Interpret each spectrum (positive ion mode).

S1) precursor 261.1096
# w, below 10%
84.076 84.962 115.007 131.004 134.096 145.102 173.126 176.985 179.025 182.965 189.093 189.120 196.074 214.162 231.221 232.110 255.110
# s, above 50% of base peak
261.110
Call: Best ion formula, uncertain: C13H18NaO4+. This scan alone may not settle the call. Observed at 277 s.

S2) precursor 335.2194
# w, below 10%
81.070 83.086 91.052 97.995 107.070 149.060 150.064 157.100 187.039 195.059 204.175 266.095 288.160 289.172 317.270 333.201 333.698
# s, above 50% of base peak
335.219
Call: Best ion formula, uncertain: C18H32NaO4+. Observed at 276 s.

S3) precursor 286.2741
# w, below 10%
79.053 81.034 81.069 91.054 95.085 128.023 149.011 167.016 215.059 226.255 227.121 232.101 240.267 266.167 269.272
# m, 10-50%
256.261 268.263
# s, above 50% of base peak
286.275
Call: Likely formula C17H35NO2 ([M+H]+, ion C17H36NO2+). Observed at 278 s.

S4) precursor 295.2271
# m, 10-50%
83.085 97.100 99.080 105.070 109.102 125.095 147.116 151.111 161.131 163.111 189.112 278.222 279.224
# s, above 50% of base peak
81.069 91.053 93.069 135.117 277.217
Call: The ion is C18H31O3+. Observed at 278 s.

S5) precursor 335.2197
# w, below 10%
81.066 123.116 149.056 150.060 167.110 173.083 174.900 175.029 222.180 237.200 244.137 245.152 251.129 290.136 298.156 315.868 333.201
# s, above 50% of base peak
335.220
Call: Best ion formula, uncertain: C18H32NaO4+. This scan alone may not settle the call. Observed at 277 s.

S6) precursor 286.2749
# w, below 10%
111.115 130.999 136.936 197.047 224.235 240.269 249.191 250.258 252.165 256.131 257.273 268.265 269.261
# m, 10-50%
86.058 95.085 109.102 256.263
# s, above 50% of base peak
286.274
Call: The ion is C17H36NO2+. This scan alone may not settle the call. Observed at 276 s.

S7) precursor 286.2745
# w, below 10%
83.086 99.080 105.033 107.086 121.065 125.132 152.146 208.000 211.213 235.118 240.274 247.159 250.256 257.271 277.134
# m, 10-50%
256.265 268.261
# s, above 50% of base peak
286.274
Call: Best ion formula, uncertain: C17H36NO2+. Observed at 277 s.

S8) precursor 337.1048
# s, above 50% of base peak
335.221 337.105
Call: Best ion formula, uncertain: C18H18NaO5+. This ion alone may not settle the call. Observed at 277 s.

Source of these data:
Organism or sample type: Homo sapiens
Instrument: maXis
Treatment: antibiotic use within <6 months
Clinical group: vaginal birth
Extract: 90% EtOH
Material: stool
Title: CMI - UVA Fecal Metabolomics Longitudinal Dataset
